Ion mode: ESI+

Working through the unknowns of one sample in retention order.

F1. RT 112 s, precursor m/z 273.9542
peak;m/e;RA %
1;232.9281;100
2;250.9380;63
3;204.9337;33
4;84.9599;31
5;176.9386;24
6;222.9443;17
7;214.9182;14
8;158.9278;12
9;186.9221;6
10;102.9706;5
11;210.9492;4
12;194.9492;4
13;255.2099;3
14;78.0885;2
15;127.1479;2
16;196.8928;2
Likely inorganic or metal-containing ion.

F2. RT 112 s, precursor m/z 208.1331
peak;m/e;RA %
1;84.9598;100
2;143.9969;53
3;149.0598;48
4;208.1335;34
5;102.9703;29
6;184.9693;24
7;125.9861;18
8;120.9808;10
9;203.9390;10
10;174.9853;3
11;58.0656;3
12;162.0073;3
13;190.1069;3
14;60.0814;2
Best ion formula, uncertain: C12H18NO2+. Some main peaks are unassigned, so the spectrum may be mixed.

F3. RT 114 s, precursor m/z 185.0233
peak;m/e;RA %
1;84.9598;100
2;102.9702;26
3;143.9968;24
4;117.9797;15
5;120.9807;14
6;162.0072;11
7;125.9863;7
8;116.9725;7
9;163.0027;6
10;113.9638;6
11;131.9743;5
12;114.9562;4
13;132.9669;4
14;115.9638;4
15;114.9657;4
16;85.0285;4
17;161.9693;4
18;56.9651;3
Likely inorganic or metal-containing ion.

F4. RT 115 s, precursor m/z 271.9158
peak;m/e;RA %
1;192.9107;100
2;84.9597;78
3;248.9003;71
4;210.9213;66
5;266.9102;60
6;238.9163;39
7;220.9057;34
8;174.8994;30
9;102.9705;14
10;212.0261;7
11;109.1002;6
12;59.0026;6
Likely inorganic or metal-containing ion.

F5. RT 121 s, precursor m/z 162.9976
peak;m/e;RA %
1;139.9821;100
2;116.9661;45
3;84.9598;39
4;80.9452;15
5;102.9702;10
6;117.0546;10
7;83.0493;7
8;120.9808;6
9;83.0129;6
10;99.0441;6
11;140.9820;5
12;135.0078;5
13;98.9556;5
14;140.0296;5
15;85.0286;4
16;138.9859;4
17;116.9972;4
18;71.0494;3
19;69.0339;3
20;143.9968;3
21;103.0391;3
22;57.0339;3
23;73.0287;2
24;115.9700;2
Likely inorganic or metal-containing ion. A better scan would help confirm this.

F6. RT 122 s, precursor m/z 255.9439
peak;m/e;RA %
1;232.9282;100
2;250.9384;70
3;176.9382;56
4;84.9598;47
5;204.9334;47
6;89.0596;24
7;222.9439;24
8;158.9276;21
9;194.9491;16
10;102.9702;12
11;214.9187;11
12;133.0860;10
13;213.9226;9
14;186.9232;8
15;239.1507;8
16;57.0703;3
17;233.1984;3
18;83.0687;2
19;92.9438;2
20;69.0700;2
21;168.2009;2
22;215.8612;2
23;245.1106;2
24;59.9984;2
Likely inorganic or metal-containing ion.

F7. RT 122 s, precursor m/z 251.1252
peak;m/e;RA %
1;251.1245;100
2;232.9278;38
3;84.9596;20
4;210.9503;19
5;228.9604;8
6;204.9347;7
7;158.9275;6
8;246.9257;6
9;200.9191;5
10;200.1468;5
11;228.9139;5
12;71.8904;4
Likely inorganic or metal-containing ion.

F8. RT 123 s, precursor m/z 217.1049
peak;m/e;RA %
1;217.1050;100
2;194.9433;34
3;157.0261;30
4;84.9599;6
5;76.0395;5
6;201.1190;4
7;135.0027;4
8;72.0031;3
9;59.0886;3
Best ion formula, uncertain: C9H14N4NaO+. A better scan would help confirm this.

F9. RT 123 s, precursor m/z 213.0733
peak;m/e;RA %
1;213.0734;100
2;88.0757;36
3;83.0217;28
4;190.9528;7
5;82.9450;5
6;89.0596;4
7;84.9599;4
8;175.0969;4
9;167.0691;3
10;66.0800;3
Ion formula C8H14NaO5+; adduct and structure open. This ion alone may not settle the call.

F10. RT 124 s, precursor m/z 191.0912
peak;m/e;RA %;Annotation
1;141.0545;100;C7H9O3+ (loss of CH6O2)
2;109.0285;42;C6H5O2+ (loss of C2H10O3)
3;113.0596;42;C6H9O2+ (loss of C2H6O3)
4;167.9769;23;
5;139.9818;16;
6;117.0547;14;C5H9O3+ (loss of C3H6O2)
7;116.9661;12;
8;81.0336;5;C5H5O+
9;105.9628;5;
10;142.0584;2;
Ion C8H15O5+, likely [M+H]+ of C8H14O5; structure open.
Candidates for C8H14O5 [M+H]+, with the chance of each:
1,3-dimethoxycyclohex-4-ene-1,2,3-triol, COC1(O)C=CCC(O)(OC)C1O: 0.08
COC1CC2OC(CO)C(O)C2O1: 0.06
8-methoxy-3-methyl-2,5-dioxabicyclo[2.2.2]octane-3,7-diol, COC1C(O)C2COC1C(C)(O)O2: 0.04
something else: 0.82

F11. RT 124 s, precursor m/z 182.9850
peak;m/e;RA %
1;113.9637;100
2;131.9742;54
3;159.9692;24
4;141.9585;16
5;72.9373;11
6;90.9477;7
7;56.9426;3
Likely inorganic or metal-containing ion.

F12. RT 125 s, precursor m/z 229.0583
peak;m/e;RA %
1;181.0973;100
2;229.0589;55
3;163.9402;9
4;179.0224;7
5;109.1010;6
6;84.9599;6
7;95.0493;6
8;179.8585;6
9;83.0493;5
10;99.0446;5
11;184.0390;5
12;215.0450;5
Small ions: 99.0446 C5H7O2+, 95.0493 C6H7O+, 83.0493 C5H7O+. No confident formula. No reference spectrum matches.

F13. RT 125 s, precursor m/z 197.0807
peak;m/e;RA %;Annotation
1;151.0390;100;C8H7O3+ (loss of C2H6O)
2;179.0700;36;C10H11O3+ (loss of H2O)
3;73.0287;33;C3H5O2+
4;125.0598;27;C7H9O2+ (loss of C3H4O2)
5;174.9850;26;
6;197.0812;17;C10H13O4+ precursor
7;91.0542;5;C7H7+
8;89.0597;4;C4H9O2+
9;111.0440;3;
10;131.9753;3;
11;151.0751;3;
12;93.0700;2;
13;72.0817;2;
14;192.9808;2;
15;96.0695;2;
[M+H]+ of C10H12O4; best candidate, uncertain: beta-Hydroxypropiovanillone, COc1cc(C(=O)CCO)ccc1O. Likely class: Organooxygen compounds.
Candidates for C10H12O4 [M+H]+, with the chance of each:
beta-Hydroxypropiovanillone, COc1cc(C(=O)CCO)ccc1O: 0.55
3-hydroxy-1-(3-hydroxy-4-methoxyphenyl)propan-1-one, COc1ccc(C(=O)CCO)cc1O: 0.03
something else: 0.42

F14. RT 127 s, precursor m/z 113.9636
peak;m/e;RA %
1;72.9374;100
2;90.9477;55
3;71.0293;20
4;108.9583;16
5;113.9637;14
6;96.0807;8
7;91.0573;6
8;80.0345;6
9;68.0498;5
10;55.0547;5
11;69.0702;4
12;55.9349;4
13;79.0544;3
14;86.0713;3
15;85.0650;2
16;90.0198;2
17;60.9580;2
Reads as iron adduct ion (FeC2H4NO+).

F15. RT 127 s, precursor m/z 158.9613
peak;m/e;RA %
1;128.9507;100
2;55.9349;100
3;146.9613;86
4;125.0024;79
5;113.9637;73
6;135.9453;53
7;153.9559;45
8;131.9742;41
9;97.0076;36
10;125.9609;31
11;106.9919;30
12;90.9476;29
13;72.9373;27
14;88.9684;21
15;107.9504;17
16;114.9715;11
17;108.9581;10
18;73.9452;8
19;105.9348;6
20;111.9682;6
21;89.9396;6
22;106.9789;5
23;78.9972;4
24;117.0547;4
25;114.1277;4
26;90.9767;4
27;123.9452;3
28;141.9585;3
Likely inorganic or metal-containing ion.
